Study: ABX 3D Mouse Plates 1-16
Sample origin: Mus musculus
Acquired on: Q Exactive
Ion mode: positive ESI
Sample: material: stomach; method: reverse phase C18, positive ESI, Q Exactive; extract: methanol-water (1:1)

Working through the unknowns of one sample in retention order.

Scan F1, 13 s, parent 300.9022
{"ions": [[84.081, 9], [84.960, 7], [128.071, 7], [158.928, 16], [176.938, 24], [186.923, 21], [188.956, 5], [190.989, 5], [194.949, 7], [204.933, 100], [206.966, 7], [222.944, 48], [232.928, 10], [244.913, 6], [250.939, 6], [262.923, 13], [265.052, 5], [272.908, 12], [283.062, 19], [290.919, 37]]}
Likely inorganic or metal-containing ion. (p = 0.80)

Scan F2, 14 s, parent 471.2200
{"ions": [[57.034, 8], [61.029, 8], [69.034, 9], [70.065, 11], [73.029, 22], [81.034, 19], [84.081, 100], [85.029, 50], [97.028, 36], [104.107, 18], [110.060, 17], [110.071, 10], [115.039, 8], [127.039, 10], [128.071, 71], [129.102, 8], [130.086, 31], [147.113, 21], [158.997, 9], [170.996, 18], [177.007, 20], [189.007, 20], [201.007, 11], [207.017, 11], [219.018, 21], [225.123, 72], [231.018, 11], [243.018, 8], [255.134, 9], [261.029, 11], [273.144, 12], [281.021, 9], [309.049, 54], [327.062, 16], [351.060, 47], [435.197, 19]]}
Ion formula probably C19H31N6O8+. A better scan would help confirm this. (p = 0.81)

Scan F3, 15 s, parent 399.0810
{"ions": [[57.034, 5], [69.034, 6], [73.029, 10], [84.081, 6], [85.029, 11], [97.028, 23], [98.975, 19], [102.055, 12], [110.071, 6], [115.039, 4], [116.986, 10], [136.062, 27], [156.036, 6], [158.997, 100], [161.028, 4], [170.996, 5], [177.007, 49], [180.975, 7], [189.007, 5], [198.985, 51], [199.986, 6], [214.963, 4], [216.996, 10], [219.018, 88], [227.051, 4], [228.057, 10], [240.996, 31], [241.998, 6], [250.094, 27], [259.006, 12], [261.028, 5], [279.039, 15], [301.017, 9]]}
Mass differences fit C6H12O6 to 219.018. Low-mass fragments fit 136.062 C5H6N5+, 102.055 C4H8NO2+, 97.028 C5H5O2+, 85.029 C4H5O2+, 73.029 C3H5O2+. Often a marker: 136.062 (protonated adenine); isomers are possible.

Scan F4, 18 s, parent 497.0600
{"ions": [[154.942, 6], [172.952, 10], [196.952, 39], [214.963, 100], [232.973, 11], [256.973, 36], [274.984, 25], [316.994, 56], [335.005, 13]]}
Likely inorganic or metal-containing ion. (p = 0.80)

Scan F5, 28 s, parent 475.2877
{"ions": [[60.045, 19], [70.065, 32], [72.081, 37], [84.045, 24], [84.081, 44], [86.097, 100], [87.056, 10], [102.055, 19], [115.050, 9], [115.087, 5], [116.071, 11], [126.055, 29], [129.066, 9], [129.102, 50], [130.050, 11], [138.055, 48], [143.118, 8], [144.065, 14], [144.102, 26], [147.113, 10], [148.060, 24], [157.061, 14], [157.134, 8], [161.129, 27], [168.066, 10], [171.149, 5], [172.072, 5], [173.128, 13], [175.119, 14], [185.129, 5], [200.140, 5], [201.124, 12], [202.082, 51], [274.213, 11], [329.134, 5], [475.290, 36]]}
Low-mass fragments fit 138.055 C7H8NO2+, 129.102 C6H13N2O+, 86.097 C5H12N+, 84.081 C5H10N+, 72.081 C4H10N+. Often a marker: 86.097 (leucine or isoleucine immonium), 84.081 (lysine or pipecolate immonium); isomers are possible. Candidate ion formulas, none certain: C20H39N6O7+ (score 0.17, explains 100%).

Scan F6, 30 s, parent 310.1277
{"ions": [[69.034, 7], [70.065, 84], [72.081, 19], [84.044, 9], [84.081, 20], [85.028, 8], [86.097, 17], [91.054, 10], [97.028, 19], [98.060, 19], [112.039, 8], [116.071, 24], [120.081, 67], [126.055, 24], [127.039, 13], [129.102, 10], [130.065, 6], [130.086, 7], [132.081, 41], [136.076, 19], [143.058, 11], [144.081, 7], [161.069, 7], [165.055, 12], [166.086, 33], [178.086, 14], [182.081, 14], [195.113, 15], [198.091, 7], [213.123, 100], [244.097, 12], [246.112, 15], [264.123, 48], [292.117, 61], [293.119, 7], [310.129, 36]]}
Mass differences fit H2O to 292.117, CH2O2 to 264.123, CH2O2 + H2O to 246.112, C5H8O4 to 178.086. Ion formula probably C15H20NO6+. (p = 0.78)

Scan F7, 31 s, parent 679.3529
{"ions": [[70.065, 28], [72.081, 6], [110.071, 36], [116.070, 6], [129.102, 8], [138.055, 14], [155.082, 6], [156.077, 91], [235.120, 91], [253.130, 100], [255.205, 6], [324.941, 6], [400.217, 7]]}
C29H47N10O9+; most likely C29H46N10O9 as [M+H]+. No structure assigned. (p = 0.71)

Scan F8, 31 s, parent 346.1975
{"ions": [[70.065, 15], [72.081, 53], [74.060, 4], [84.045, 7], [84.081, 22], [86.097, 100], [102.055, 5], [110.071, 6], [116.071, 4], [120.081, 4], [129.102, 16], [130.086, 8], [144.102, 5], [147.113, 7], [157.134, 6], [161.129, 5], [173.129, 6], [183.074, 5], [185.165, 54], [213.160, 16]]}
C15H28N3O6+; most likely C15H27N3O6 as [M+H]+. No structure assigned. Class: Polypeptides. (p = 0.96).
Candidates for C15H27N3O6 [M+H]+, with the chance of each: Val-Leu-Asp, CC(C)CC(NC(=O)C(N)C(C)C)C(=O)NC(CC(=O)O)C(=O)O: 0.11; Val-Ile-Asp, CCC(C)C(NC(=O)C(N)C(C)C)C(=O)NC(CC(=O)O)C(=O)O: 0.05; Leu-Val-Asp, CC(C)CC(N)C(=O)NC(C(=O)NC(CC(=O)O)C(=O)O)C(C)C: 0.03; something else: 0.81

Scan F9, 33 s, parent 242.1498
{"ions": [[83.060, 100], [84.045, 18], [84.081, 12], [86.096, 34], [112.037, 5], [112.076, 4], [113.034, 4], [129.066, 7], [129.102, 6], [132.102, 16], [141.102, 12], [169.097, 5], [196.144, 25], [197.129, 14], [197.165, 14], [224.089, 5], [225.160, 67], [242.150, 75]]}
Mass differences fit CH3NO to 197.129, CH2O2 to 196.144. C11H20N3O3+; most likely C11H19N3O3 as [M+H]+. No structure assigned. Class: Carboxylic acids and derivatives. (p = 0.81).
Candidates for C11H19N3O3 [M+H]+, with the chance of each: CC(C)CC(NC(=O)C1CCC(N)=N1)C(=O)O (in silico): 0.10; CCC(C)C(NC(=O)C1CCC(N)=N1)C(=O)O (in silico): 0.09; something else: 0.81

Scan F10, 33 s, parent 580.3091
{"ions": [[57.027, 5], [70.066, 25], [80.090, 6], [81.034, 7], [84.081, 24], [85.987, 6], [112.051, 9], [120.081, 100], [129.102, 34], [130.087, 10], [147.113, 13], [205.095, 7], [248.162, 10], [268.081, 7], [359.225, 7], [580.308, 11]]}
Ion formula probably C26H42N7O8+. Another ion of the same compound would help confirm this. (p = 0.53)

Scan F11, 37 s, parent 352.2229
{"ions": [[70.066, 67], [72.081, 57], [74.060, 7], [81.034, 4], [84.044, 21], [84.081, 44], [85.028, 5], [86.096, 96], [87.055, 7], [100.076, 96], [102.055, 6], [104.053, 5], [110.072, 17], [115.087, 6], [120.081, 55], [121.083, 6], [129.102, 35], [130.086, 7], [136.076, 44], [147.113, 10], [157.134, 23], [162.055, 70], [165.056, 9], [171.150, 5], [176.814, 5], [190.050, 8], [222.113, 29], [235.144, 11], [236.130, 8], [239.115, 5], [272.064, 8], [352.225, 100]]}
Ion formula probably C18H30N3O4+. This spectrum alone may not be enough to confirm it. (p = 0.58).
Candidates for C18H29N3O4 [M+H]+, with the chance of each: CC(=O)NCCCCNCCCNC(=O)CCc1ccc(O)c(O)c1 (in silico): 0.08; CC(=O)NCCCNCCCCNC(=O)CCc1ccc(O)c(O)c1 (in silico): 0.03; something else: 0.89

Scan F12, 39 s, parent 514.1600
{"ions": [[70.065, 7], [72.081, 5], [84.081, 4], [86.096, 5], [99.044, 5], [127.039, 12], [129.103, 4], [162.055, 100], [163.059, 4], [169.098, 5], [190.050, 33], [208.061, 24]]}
Low-mass fragments fit 72.081 C4H10N+, 70.065 C4H8N+.

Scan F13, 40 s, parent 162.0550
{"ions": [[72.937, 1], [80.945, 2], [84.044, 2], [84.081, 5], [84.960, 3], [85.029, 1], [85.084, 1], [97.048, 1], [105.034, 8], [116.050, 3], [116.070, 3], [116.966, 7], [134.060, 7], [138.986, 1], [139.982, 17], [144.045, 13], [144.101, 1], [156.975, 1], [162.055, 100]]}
Mass differences fit H2O to 144.045, CO to 134.060, CH2O2 to 116.050. C9H8NO2+; most likely C9H7NO2 as [M+H]+. No structure assigned.

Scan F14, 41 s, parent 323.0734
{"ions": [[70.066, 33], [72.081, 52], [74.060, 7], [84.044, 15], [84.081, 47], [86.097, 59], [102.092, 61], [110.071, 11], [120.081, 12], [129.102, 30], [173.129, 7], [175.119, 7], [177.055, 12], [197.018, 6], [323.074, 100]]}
Low-mass fragments fit 102.092 C5H12NO+, 86.097 C5H12N+, 84.081 C5H10N+, 72.081 C4H10N+, 70.066 C4H8N+. Often a marker: 86.097 (leucine or isoleucine immonium), 84.081 (lysine or pipecolate immonium), 70.066 (proline immonium); isomers are possible. Candidate ion formulas, none certain: C11H19N2O5S2+ (score 0.14, explains 91%); C7H17N4NaO7P+ (score 0.08, explains 96%).

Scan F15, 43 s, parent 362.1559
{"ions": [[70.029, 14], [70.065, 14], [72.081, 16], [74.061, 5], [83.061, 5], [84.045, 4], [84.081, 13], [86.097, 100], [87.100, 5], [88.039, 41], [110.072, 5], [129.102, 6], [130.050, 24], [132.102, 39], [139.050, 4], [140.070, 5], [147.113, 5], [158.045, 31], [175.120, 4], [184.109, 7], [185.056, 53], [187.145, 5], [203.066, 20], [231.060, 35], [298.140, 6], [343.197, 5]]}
C14H24N3O8+; most likely C14H23N3O8 as [M+H]+. No structure assigned. Class: Polypeptides. (p = 0.97).
Candidates for C14H23N3O8 [M+H]+, with the chance of each: Asp-Asp-Ile, CCC(C)C(NC(=O)C(CC(=O)O)NC(=O)C(N)CC(=O)O)C(=O)O: 0.15; Asp-Asp-Leu, CC(C)CC(NC(=O)C(CC(=O)O)NC(=O)C(N)CC(=O)O)C(=O)O: 0.14; something else: 0.71

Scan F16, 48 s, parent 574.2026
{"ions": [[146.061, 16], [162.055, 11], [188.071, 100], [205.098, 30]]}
Candidate ion formulas, none certain: C27H32N3O11+ (score 0.11, explains 72%).
